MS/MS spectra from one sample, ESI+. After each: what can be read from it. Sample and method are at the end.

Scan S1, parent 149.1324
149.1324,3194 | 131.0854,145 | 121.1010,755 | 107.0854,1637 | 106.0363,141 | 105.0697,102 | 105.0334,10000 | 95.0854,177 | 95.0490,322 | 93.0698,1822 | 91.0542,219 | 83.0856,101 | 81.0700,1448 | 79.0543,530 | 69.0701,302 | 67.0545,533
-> Composition C11H17+; not identified further. Retention time: 265 s.

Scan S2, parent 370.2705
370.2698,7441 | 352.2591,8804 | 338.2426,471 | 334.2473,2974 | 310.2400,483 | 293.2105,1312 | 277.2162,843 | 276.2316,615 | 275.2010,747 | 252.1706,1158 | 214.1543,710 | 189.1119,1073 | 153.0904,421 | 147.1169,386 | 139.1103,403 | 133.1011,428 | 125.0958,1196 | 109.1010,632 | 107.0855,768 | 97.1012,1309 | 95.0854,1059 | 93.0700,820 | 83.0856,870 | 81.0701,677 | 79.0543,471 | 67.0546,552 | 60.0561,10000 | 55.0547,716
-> Tentative composition C19H36N3O4+. Retention time: 262 s.
Annotated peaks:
55.0547 C4H7+
67.0546 C5H7+
79.0543 C6H7+
81.0701 C6H9+
83.0856 C6H11+
93.0700 C7H9+
95.0854 C7H11+
97.1012 C7H13+
107.0855 C8H11+
109.1010 C8H13+
125.0958 C8H13O+
133.1011 C10H13+
153.0904 C9H13O2+
189.1119 C9H17O4+ (loss of C10H19N3)
214.1543 C10H20N3O2+ (loss of C9H16O2)
252.1706 C13H22N3O2+ (loss of C6H14O2)
275.2010 C18H27O2+ (loss of CH9N3O2)
276.2316 C18H30NO+ (loss of CH6N2O3)
277.2162 C18H29O2+ (loss of CH7N3O2)
293.2105 C18H29O3+ (loss of CH7N3O)
338.2426 C18H32N3O3+ (loss of CH4O)
352.2591 C19H34N3O3+ (loss of H2O)
370.2698 precursor

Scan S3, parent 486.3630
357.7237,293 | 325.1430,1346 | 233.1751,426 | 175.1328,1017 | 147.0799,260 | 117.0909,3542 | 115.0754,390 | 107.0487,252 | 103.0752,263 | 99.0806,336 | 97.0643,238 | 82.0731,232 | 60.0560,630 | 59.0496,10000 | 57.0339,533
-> Tentative composition C23H52NO9+. Retention time: 258 s.
Annotated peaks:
57.0339 C3H5O+
59.0496 C3H7O+
117.0909 C6H13O2+
175.1328 C9H19O3+
233.1751 C12H25O4+
Structure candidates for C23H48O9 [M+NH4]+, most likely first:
CC(CO)OCC(C)OCC(C)OCC(C)OCC(C)OCC(C)OCC(C)OCCO (in silico): 11%
CC(O)COC(C)COC(C)COC(C)COC(C)COC(C)COC(C)COCCO (in silico): 3%
not listed: 86%

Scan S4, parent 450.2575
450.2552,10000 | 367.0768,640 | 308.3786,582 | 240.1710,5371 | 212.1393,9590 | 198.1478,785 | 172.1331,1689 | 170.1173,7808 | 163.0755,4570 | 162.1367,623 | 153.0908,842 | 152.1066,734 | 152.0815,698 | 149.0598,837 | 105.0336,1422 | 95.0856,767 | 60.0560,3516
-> Small ions: 172.1331 C9H18NO2+, 170.1173 C9H16NO2+, 152.1066 C9H14NO+, 152.0815 C7H10N3O+, 95.0856 C7H11+. Candidate ion formulas, none certain: C21H37N3NaO6+, score 0.24. Retention time: 261 s.

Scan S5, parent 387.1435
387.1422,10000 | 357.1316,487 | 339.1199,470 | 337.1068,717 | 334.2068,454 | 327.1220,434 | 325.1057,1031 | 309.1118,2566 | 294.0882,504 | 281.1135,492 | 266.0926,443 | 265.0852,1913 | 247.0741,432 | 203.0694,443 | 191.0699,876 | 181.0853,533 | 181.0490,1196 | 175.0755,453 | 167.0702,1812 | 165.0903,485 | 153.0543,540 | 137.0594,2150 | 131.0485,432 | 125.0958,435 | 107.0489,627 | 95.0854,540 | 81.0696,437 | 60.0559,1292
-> Tentative composition C21H23O7+. Retention time: 259 s.
Annotated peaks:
81.0696 C6H9+
95.0854 C7H11+
107.0489 C7H7O+
125.0958 C8H13O+
131.0485 C9H7O+
137.0594 C8H9O2+
153.0543 C8H9O3+
165.0903 C10H13O2+
167.0702 C9H11O3+
175.0755 C11H11O2+
181.0490 C9H9O4+
181.0853 C10H13O3+
191.0699 C11H11O3+ (loss of C10H12O4)
203.0694 C12H11O3+ (loss of C9H12O4)
265.0852 C17H13O3+ (loss of C4H10O4)
294.0882 C18H14O4+•
309.1118 C19H17O4+ (loss of C2H6O3)
327.1220 C19H19O5+ (loss of C2H4O2)
337.1068 C20H17O5+ (loss of CH6O2)
387.1422 precursor

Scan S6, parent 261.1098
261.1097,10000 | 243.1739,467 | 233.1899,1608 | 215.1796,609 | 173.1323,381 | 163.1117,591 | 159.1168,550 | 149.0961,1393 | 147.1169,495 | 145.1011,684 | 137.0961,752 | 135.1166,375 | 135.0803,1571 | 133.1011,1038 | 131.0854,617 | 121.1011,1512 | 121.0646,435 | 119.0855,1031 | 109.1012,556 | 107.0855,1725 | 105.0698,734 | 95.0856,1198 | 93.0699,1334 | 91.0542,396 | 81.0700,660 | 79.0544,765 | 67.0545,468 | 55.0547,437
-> C13H18NaO4+; most likely C13H18O4 as [M+Na]+. No structure assigned. Retention time: 271 s.
Annotated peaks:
55.0547 C4H7+
67.0545 C5H7+ (loss of C8H11NaO4)
79.0544 C6H7+ (loss of C7H11NaO4)
81.0700 C6H9+ (loss of C7H9NaO4)
91.0542 C7H7+ (loss of C6H11NaO4)
93.0699 C7H9+ (loss of C6H9NaO4)
95.0856 C7H11+ (loss of C6H7NaO4)
105.0698 C8H9+ (loss of C5H9NaO4)
107.0855 C8H11+ (loss of C5H7NaO4)
109.1012 C8H13+ (loss of C5H5NaO4)
119.0855 C9H11+ (loss of C4H7NaO4)
121.0646 C8H9O+ (loss of C5H9NaO3)
121.1011 C9H13+ (loss of C4H5NaO4)
131.0854 C10H11+ (loss of C3H7NaO4)
133.1011 C10H13+ (loss of C3H5NaO4)
135.0803 C9H11O+ (loss of C4H7NaO3)
135.1166 C10H15+ (loss of C3H3NaO4)
137.0961 C9H13O+ (loss of C4H5NaO3)
145.1011 C11H13+ (loss of C2H5NaO4)
147.1169 C11H15+ (loss of C2H3NaO4)
149.0961 C10H13O+ (loss of C3H5NaO3)
159.1168 C12H15+ (loss of CH3NaO4)
163.1117 C11H15O+ (loss of C2H3NaO3)
261.1097 precursor

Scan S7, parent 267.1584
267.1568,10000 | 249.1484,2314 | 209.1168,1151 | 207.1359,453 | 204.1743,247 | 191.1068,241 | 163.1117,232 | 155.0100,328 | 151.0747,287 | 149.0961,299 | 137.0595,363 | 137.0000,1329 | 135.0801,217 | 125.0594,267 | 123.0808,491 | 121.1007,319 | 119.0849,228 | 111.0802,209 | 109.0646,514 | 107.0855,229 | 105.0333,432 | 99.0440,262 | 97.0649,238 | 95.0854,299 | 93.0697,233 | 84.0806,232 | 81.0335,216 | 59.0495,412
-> Mass differences fit H2O to 249.1484, C6H10O4 to 121.1007. Small ions: 163.1117 C11H15O+, 149.0961 C10H13O+, 135.0801 C9H11O+, 125.0594 C7H9O2+, 123.0808 C8H11O+, 121.1007 C9H13+, 111.0802 C7H11O+, 109.0646 C7H9O+, 107.0855 C8H11+, 99.0440 C5H7O2+, 97.0649 C6H9O+, 95.0854 C7H11+, 93.0697 C7H9+, 84.0806 C5H10N+, 81.0335 C5H5O+, 59.0495 C3H7O+. Retention time: 260 s.

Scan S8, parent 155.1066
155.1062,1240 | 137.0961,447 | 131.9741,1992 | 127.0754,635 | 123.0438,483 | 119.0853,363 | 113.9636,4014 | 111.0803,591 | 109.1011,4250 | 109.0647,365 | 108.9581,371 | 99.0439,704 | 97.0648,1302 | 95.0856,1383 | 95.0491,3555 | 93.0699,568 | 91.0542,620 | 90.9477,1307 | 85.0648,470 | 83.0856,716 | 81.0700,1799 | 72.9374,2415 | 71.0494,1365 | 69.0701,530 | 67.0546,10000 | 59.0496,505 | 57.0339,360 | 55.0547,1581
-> C9H15O2+; most likely C9H14O2 as [M+H]+. No structure assigned. Retention time: 267 s.
Annotated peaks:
55.0547 C4H7+ (loss of C5H8O2)
59.0496 C3H7O+ (loss of C6H8O)
67.0546 C5H7+ (loss of C4H8O2)
69.0701 C5H9+ (loss of C4H6O2)
71.0494 C4H7O+ (loss of C5H8O)
81.0700 C6H9+ (loss of C3H6O2)
83.0856 C6H11+ (loss of C3H4O2)
85.0648 C5H9O+ (loss of C4H6O)
91.0542 C7H7+ (loss of C2H8O2)
93.0699 C7H9+ (loss of C2H6O2)
95.0491 C6H7O+ (loss of C3H8O)
95.0856 C7H11+ (loss of C2H4O2)
97.0648 C6H9O+ (loss of C3H6O)
99.0439 C5H7O2+ (loss of C4H8)
109.1011 C8H13+ (loss of CH2O2)
111.0803 C7H11O+ (loss of C2H4O)
127.0754 C7H11O2+ (loss of C2H4)
137.0961 C9H13O+ (loss of H2O)
155.1062 precursor

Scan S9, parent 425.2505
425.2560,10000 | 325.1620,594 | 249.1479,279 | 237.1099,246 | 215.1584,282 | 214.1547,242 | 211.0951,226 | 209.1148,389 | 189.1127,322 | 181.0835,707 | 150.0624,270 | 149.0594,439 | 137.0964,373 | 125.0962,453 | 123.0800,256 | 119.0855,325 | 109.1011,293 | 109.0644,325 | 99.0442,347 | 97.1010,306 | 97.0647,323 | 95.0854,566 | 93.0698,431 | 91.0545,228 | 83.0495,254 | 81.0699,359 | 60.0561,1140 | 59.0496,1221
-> Small ions: 137.0964 C9H13O+, 125.0962 C8H13O+, 123.0800 C8H11O+, 119.0855 C9H11+, 109.1011 C8H13+, 109.0644 C7H9O+, 99.0442 C5H7O2+, 97.1010 C7H13+, 97.0647 C6H9O+, 95.0854 C7H11+, 93.0698 C7H9+, 91.0545 C7H7+, 83.0495 C5H7O+, 81.0699 C6H9+, 59.0496 C3H7O+. Commonly read as 91.0545 (benzyl or tropylium), though other structures fit. Retention time: 268 s.

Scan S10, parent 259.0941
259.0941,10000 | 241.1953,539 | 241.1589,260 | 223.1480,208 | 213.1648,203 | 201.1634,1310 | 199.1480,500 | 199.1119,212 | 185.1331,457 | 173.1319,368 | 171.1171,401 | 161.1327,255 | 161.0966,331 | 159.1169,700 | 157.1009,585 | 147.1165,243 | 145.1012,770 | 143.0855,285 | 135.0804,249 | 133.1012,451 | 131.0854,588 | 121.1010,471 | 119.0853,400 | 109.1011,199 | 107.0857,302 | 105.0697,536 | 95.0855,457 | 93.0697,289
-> Tentative composition C13H16NaO4+. Retention time: 274 s.
Annotated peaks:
93.0697 C7H9+ (loss of C6H7NaO4)
95.0855 C7H11+ (loss of C6H5NaO4)
105.0697 C8H9+ (loss of C5H7NaO4)
107.0857 C8H11+ (loss of C5H5NaO4)
109.1011 C8H13+ (loss of C5H3NaO4)
119.0853 C9H11+ (loss of C4H5NaO4)
121.1010 C9H13+ (loss of C4H3NaO4)
131.0854 C10H11+ (loss of C3H5NaO4)
133.1012 C10H13+ (loss of C3H3NaO4)
135.0804 C9H11O+ (loss of C4H5NaO3)
143.0855 C11H11+ (loss of C2H5NaO4)
145.1012 C11H13+ (loss of C2H3NaO4)
147.1165 C11H15+ (loss of C2HNaO4)
157.1009 C12H13+ (loss of CH3NaO4)
161.0966 C11H13O+ (loss of C2H3NaO3)
259.0941 precursor

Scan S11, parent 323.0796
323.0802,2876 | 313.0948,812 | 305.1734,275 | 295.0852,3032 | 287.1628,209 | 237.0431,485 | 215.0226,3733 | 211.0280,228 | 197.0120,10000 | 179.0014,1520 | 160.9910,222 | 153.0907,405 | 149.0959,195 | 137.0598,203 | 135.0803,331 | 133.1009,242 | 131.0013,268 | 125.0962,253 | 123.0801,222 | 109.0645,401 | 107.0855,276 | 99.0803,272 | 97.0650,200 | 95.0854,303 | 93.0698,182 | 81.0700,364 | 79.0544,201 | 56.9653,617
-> Reads as metal adduct ion. Retention time: 257 s.

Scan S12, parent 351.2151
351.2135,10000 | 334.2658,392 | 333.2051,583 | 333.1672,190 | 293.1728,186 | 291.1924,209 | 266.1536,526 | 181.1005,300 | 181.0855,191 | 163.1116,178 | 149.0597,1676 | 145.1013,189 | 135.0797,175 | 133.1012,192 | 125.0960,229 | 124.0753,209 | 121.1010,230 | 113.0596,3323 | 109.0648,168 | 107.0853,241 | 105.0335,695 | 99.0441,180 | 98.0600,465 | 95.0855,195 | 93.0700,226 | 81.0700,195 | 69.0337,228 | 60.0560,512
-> Mass differences fit H2O to 333.2051. Small ions: 163.1116 C11H15O+, 145.1013 C11H13+, 133.1012 C10H13+, 125.0960 C8H13O+, 124.0753 C7H10NO+, 121.1010 C9H13+, 113.0596 C6H9O2+, 109.0648 C7H9O+, 107.0853 C8H11+, 99.0441 C5H7O2+, 98.0600 C5H8NO+, 95.0855 C7H11+, 93.0700 C7H9+, 81.0700 C6H9+, 69.0337 C4H5O+. Retention time: 270 s.

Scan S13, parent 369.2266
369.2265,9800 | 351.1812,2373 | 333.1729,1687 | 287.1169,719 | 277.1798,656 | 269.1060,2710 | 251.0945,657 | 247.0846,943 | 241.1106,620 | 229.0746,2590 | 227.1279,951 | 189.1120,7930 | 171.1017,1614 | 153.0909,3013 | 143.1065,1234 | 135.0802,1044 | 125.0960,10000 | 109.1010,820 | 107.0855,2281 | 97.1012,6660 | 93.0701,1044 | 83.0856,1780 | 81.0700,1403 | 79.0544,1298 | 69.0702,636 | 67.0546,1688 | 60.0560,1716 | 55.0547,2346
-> Tentative composition C20H33O6+. This ion alone may not settle the call. Retention time: 265 s.
Annotated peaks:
55.0547 C4H7+
67.0546 C5H7+
69.0702 C5H9+
79.0544 C6H7+
81.0700 C6H9+
83.0856 C6H11+
93.0701 C7H9+
97.1012 C7H13+
107.0855 C8H11+
109.1010 C8H13+
125.0960 C8H13O+
135.0802 C9H11O+
143.1065 C8H15O2+
153.0909 C9H13O2+
171.1017 C9H15O3+ (loss of C11H18O3)
189.1120 C9H17O4+ (loss of C11H16O2)
227.1279 C12H19O4+ (loss of C8H14O2)
277.1798 C17H25O3+ (loss of C3H8O3)
369.2265 precursor

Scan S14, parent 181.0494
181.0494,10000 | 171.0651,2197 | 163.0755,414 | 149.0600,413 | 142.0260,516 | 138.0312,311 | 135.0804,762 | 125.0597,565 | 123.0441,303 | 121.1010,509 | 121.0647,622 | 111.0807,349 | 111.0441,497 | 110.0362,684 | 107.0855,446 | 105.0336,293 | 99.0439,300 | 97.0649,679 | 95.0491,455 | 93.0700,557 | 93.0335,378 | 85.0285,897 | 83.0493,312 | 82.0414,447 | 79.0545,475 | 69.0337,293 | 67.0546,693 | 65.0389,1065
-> Composition C9H9O4+; not identified further. May be an in-source fragment. Retention time: 261 s.
Annotated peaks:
65.0389 C5H5+ (loss of C4H4O4)
67.0546 C5H7+ (loss of C4H2O4)
69.0337 C4H5O+ (loss of C5H4O3)
79.0545 C6H7+ (loss of C3H2O4)
83.0493 C5H7O+ (loss of C4H2O3)
85.0285 C4H5O2+ (loss of C5H4O2)
93.0335 C6H5O+ (loss of C3H4O3)
93.0700 C7H9+ (loss of C2O4)
95.0491 C6H7O+ (loss of C3H2O3)
97.0649 C6H9O+ (loss of C3O3)
99.0439 C5H7O2+ (loss of C4H2O2)
105.0336 C7H5O+ (loss of C2H4O3)
110.0362 C6H6O2+•
111.0441 C6H7O2+ (loss of C3H2O2)
123.0441 C7H7O2+ (loss of C2H2O2)
125.0597 C7H9O2+ (loss of C2O2)
138.0312 C7H6O3+•
142.0260 C6H6O4+•
181.0494 precursor

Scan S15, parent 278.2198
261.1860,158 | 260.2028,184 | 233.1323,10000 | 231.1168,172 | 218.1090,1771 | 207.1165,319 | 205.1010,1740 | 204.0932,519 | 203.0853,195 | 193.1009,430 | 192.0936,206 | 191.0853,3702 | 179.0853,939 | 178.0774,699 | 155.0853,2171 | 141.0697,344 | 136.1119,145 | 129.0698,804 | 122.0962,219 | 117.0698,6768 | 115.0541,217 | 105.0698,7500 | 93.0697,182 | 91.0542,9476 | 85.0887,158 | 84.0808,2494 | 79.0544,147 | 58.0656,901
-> Small ions: 84.0808 C5H10N+, 58.0656 C3H8N+. Commonly read as 84.0808 (lysine or pipecolate immonium), though other structures fit. Retention time: 267 s.

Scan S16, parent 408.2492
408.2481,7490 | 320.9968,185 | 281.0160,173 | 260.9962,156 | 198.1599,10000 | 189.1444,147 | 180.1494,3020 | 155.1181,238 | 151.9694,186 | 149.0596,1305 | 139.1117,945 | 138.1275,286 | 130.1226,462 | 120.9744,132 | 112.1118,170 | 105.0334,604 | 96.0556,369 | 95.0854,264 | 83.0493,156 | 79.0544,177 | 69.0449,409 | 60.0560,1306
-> Tentative composition C21H34N3O5+. Retention time: 270 s.
Annotated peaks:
69.0449 C3H5N2+
105.0334 C7H5O+
130.1226 C7H16NO+
139.1117 C9H15O+
149.0596 C9H9O2+
180.1494 C10H18N3+
198.1599 C10H20N3O+
408.2481 precursor

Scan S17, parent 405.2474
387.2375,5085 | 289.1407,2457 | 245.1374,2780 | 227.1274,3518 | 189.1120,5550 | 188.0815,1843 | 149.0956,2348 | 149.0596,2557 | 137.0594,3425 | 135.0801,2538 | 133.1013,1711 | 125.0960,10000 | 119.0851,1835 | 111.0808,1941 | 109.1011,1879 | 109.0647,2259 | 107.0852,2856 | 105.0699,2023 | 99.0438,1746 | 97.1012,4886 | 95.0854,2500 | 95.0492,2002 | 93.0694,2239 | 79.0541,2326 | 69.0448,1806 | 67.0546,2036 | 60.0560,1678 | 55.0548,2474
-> Tentative composition C20H37O8+. Retention time: 268 s.
Annotated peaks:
55.0548 C4H7+
67.0546 C5H7+
79.0541 C6H7+
93.0694 C7H9+
95.0492 C6H7O+
95.0854 C7H11+
97.1012 C7H13+
99.0438 C5H7O2+
105.0699 C8H9+
107.0852 C8H11+
109.0647 C7H9O+
109.1011 C8H13+
111.0808 C7H11O+
119.0851 C9H11+
125.0960 C8H13O+
133.1013 C10H13+
135.0801 C9H11O+
137.0594 C8H9O2+
149.0596 C9H9O2+
149.0956 C10H13O+
189.1120 C9H17O4+
227.1274 C12H19O4+ (loss of C8H18O4)
245.1374 C12H21O5+ (loss of C8H16O3)
387.2375 C20H35O7+ (loss of H2O)

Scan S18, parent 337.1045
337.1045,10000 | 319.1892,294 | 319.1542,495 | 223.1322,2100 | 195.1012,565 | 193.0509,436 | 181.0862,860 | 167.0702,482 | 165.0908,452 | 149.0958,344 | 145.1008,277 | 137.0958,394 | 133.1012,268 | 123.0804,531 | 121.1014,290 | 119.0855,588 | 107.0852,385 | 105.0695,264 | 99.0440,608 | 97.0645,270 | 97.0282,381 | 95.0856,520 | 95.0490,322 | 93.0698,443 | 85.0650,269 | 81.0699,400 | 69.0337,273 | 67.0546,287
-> Tentative composition C18H18NaO5+. Retention time: 267 s.
Annotated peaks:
67.0546 C5H7+
69.0337 C4H5O+
81.0699 C6H9+
85.0650 C5H9O+
93.0698 C7H9+
95.0490 C6H7O+
95.0856 C7H11+
97.0282 C5H5O2+
97.0645 C6H9O+
99.0440 C5H7O2+
105.0695 C8H9+
107.0852 C8H11+
119.0855 C9H11+
121.1014 C9H13+
123.0804 C8H11O+
133.1012 C10H13+
137.0958 C9H13O+
145.1008 C11H13+ (loss of C7H5NaO5)
149.0958 C10H13O+ (loss of C8H5NaO4)
165.0908 C10H13O2+ (loss of C8H5NaO3)
167.0702 C9H11O3+ (loss of C9H7NaO2)
181.0862 C10H13O3+ (loss of C8H5NaO2)
195.1012 C11H15O3+ (loss of C7H3NaO2)
337.1045 precursor

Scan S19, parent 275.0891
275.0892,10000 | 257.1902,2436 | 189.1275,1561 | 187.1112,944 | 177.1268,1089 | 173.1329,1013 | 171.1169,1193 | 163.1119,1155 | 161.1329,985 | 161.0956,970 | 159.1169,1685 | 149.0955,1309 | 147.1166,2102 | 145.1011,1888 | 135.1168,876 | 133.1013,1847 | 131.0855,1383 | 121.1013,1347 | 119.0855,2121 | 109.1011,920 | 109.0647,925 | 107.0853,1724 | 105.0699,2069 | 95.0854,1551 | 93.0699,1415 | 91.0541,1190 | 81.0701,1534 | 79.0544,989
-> C13H16NaO5+; most likely C13H16O5 as [M+Na]+. No structure assigned. Retention time: 271 s.
Annotated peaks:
79.0544 C6H7+ (loss of C7H9NaO5)
81.0701 C6H9+ (loss of C7H7NaO5)
91.0541 C7H7+ (loss of C6H9NaO5)
93.0699 C7H9+ (loss of C6H7NaO5)
95.0854 C7H11+ (loss of C6H5NaO5)
105.0699 C8H9+ (loss of C5H7NaO5)
107.0853 C8H11+ (loss of C5H5NaO5)
109.0647 C7H9O+ (loss of C6H7NaO4)
109.1011 C8H13+ (loss of C5H3NaO5)
119.0855 C9H11+ (loss of C4H5NaO5)
121.1013 C9H13+ (loss of C4H3NaO5)
131.0855 C10H11+ (loss of C3H5NaO5)
133.1013 C10H13+ (loss of C3H3NaO5)
135.1168 C10H15+ (loss of C3HNaO5)
145.1011 C11H13+ (loss of C2H3NaO5)
147.1166 C11H15+ (loss of C2HNaO5)
149.0955 C10H13O+ (loss of C3H3NaO4)
161.0956 C11H13O+ (loss of C2H3NaO4)
163.1119 C11H15O+ (loss of C2HNaO4)
275.0892 precursor

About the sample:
Source given for the study: environmental samples
Mass spectrometer: Q Exactive
Preparation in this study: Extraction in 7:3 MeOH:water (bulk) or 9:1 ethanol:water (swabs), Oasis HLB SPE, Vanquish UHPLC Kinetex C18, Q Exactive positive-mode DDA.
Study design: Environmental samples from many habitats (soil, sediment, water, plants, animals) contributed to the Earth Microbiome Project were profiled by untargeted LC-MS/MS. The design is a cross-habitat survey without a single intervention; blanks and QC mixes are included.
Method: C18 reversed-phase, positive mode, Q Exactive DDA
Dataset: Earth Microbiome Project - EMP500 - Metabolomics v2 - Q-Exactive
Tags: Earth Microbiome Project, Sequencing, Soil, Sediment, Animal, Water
